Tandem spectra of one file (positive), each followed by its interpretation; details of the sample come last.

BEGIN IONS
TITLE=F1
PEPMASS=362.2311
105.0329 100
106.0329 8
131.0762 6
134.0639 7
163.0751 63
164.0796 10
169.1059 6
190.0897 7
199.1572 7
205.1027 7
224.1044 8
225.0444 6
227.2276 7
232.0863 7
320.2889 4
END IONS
Formula candidates: C21H32NO4+, score 0.19. RT = 6.0 min

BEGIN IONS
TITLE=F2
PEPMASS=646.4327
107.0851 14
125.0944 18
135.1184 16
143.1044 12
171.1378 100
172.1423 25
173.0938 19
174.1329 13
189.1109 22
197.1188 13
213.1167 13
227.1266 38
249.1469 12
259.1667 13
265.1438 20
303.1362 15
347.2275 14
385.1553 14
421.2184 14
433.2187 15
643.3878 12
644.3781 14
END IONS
By mass alone: 107.0851 C8H11+. RT = 5.0 min

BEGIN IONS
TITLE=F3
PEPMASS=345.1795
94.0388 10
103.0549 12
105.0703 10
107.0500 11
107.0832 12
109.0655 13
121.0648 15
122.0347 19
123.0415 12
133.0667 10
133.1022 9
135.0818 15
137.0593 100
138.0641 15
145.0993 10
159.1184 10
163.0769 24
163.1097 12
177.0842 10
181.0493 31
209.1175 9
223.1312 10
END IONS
By mass alone: 122.0347 C5H4N3O+, 109.0655 C7H9O+, 107.0500 C7H7O+, 105.0703 C8H9+, 103.0549 C8H7+. RT = 3.3 min

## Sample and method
Organism or sample type: Homo sapiens
Mass spectrometer: maXis
Material: hand skin swab
Time: lab visit
Method: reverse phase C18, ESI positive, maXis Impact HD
Extract: methanol 100%
Clinical group: transplant recipients, chronic illness
Side: Right
Treatment: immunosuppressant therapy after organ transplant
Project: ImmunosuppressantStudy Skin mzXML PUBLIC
